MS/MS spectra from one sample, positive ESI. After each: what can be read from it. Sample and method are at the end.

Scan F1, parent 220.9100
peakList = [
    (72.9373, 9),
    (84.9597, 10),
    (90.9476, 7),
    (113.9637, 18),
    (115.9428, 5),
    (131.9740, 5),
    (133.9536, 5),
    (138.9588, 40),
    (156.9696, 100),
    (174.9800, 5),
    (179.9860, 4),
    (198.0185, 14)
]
Reads as inorganic or metal-containing ion. Observed at 725 s.

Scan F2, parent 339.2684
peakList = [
    (81.0700, 11, "C6H9+"),
    (95.0854, 10, "C7H11+"),
    (133.1012, 7, "C10H13+"),
    (135.1167, 10, "C10H15+"),
    (149.1326, 6, "C11H17+ (loss of C13H18O)"),
    (257.1848, 6),
    (270.2703, 7),
    (293.2325, 6),
    (321.2574, 64, "C24H33+ (loss of H2O)"),
    (339.2688, 100, "C24H35O+ precursor")
]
Tentative composition C24H35O+. Observed at 381 s.
Structure candidates, most likely first: CC12CCC(O)CC1=CC(O)C1C2CCC2(C)C(C3=CCCC3)CCC12 as [M+H-H2O]+, p=0.10; C#CCC(C)C1CC=C2C3=C(CCC21C)C1(C)CCC(O)CC1CC3 as [M+H]+, p=0.07; C=CC(=CC)C1=CCC2C3CC=C4CC(O)CCC4(C)C3CCC12C as [M+H]+, p=0.03; none of these, p=0.80

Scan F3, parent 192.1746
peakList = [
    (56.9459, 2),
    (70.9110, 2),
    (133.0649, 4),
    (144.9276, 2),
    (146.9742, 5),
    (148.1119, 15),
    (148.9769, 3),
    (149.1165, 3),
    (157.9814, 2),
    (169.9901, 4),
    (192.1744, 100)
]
The ion is C13H22N+. Observed at 445 s.

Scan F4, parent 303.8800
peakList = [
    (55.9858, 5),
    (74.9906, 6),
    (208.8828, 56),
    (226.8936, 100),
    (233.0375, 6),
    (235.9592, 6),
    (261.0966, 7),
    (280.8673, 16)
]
Reads as inorganic or metal-containing ion. Observed at 733 s.

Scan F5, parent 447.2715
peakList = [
    (75.0265, 11),
    (81.0701, 8, "C6H9+"),
    (90.0553, 6),
    (133.1015, 6, "C10H13+"),
    (145.1012, 8, "C11H13+"),
    (185.1309, 7),
    (190.7714, 5),
    (201.8273, 6),
    (447.2692, 100, "C24H40NaO6+ precursor")
]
Tentative composition C24H40NaO6+. This ion alone may not settle the call. Observed at 281 s.

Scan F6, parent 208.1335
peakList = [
    (58.0656, 14, "C3H8N+ (loss of C9H10O2)"),
    (76.0759, 82, "C3H10NO+ (loss of C9H8O)"),
    (84.9598, 100),
    (102.9702, 12),
    (105.0701, 54, "C8H9+ (loss of C4H9NO2)"),
    (143.9966, 15),
    (149.0598, 38, "C9H9O2+ (loss of C3H9N)"),
    (166.2021, 6),
    (190.1236, 12),
    (191.1057, 7, "C12H15O2+ (loss of NH3)"),
    (208.1333, 27, "C12H18NO2+ precursor")
]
Tentative composition C12H18NO2+. Likely class: Benzene and substituted derivatives. Observed at 171 s.

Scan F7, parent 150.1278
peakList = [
    (67.0546, 3, "C5H7+ (loss of C5H9N)"),
    (79.0545, 1, "C6H7+ (loss of C4H9N)"),
    (81.0700, 2, "C6H9+ (loss of C4H7N)"),
    (84.0607, 1),
    (93.0699, 3, "C7H9+ (loss of C3H7N)"),
    (95.0855, 9, "C7H11+ (loss of C3H5N)"),
    (105.0699, 1, "C8H9+ (loss of C2H7N)"),
    (107.0853, 1, "C8H11+ (loss of C2H5N)"),
    (121.0885, 3, "C8H11N+•"),
    (123.0804, 12),
    (128.0197, 1),
    (135.1042, 2, "C9H13N+•"),
    (146.9834, 1),
    (150.1277, 100, "C10H16N+ precursor")
]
The ion is C10H16N+. Observed at 260 s.

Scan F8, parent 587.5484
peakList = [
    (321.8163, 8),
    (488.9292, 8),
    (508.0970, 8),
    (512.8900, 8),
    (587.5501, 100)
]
Reads as inorganic or metal-containing ion. Observed at 638 s.

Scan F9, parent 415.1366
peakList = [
    (88.8697, 4),
    (309.0935, 100, "C13H18NaO7+ (loss of C7H6O)"),
    (415.1348, 42, "C20H24NaO8+ precursor")
]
Tentative composition C20H24NaO8+. A better scan would help confirm this. Observed at 212 s.

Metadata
Organism: Rattus norvegicus
Instrument: Q Exactive
Material: cecum
Setting: site NY
Method: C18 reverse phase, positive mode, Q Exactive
Extract: 50% MeOH
Study: CMI - SEED - Cecum Metabolomics
MassIVE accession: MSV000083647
